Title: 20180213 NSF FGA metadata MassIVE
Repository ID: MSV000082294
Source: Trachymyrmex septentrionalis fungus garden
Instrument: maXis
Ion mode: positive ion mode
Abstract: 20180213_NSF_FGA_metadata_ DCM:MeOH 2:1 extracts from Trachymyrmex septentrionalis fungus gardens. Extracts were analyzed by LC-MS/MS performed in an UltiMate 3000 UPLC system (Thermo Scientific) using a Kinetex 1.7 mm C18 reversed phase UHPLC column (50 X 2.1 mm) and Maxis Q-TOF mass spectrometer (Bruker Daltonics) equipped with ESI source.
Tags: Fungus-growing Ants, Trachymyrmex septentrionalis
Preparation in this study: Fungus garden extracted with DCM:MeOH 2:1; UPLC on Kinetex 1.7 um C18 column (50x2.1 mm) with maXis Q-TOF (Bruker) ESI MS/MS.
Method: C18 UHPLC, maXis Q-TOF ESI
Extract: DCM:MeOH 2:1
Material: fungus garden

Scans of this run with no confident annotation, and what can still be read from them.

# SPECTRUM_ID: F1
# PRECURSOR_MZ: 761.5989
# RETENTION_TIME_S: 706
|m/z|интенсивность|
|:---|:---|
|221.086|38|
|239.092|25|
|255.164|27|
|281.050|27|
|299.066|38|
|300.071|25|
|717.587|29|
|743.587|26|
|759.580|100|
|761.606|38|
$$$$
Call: Precursor loses H2O to 743.587.

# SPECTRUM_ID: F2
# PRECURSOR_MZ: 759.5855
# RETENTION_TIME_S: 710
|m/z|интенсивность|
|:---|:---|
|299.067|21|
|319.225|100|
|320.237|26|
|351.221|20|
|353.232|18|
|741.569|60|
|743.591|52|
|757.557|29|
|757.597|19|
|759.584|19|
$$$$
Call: No confident match or formula.

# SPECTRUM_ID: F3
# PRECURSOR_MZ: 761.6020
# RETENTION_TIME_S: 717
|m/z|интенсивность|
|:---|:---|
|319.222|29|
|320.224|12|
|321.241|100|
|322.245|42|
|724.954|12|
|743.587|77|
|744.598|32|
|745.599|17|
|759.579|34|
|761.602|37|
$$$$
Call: Precursor loses H2O to 743.587.

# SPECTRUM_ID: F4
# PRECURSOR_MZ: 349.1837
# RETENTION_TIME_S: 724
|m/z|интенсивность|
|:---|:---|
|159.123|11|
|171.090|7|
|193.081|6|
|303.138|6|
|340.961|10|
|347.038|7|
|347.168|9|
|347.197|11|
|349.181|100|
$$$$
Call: Ion formula probably C18H23F2N4O+. A better scan would help confirm this.

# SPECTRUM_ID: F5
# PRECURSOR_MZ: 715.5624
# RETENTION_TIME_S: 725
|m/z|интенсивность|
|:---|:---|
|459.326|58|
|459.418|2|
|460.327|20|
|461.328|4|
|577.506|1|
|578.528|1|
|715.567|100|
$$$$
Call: Ion formula probably C46H76NaO4+.

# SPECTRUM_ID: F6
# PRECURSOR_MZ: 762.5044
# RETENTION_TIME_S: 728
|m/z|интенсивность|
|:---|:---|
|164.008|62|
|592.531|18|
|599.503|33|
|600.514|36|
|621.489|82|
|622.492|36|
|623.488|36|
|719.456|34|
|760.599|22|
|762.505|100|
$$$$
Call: Ion formula probably C41H74NNaO8P+. Confidence 0.74.
Annotated peaks: 164.008: C2H8NNaO4P+ | 719.456: C39H69NaO8P+ (loss of C2H5N) | 762.505: C41H74NNaO8P+ (precursor)

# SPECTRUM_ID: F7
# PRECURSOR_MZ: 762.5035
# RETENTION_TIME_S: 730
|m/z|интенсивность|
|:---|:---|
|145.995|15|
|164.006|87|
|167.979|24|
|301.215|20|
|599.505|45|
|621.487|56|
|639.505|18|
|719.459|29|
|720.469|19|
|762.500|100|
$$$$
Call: Likely the lipid PE 36:4 (C41H74NO8P, [M+Na]+). Confidence 0.74.
Annotated peaks: 599.505: C39H67O4+ | 719.459: C39H69NaO8P+ (loss of C2H5N) | 762.500: C41H74NNaO8P+ (precursor)

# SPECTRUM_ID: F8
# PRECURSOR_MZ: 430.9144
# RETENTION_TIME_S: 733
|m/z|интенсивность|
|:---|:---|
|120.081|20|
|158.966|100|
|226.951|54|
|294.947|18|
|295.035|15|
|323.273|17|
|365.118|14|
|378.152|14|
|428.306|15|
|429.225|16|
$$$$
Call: Likely inorganic or metal-containing ion. A better scan would help confirm this. Confidence 0.78.

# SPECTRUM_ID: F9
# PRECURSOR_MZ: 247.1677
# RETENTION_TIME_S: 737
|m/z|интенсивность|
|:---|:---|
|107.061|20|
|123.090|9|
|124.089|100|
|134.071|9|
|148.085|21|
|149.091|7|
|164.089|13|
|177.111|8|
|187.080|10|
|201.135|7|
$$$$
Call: The ion is C12H19N6+. A better scan would help confirm this. Much of the strong signal is not assigned to this ion.

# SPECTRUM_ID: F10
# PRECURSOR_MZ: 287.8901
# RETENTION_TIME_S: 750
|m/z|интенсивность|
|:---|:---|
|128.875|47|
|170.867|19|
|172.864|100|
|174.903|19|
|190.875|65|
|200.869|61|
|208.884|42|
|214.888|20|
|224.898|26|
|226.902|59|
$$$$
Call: Ion formula probably C4H5Cl2KNO5S+. A better scan would help confirm this. Much of the strong signal is not assigned to this ion.

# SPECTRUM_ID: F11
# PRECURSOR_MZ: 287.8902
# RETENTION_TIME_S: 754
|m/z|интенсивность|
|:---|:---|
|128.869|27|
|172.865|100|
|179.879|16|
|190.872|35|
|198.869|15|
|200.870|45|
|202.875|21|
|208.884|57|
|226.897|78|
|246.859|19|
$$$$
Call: Ion formula probably C4H5Cl2KNO5S+. A better scan would help confirm this. Much of the strong signal is not assigned to this ion.

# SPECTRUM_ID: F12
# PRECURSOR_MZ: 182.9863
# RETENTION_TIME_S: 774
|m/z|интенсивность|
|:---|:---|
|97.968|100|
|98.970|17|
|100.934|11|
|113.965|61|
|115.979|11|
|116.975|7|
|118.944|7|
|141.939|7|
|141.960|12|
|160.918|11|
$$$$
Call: Likely inorganic or metal-containing ion. Confidence 0.80.

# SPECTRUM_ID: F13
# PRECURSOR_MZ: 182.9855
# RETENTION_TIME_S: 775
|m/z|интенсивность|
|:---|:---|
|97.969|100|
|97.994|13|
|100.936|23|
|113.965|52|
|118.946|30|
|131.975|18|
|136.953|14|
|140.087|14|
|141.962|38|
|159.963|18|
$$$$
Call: Likely inorganic or metal-containing ion. Confidence 0.80.
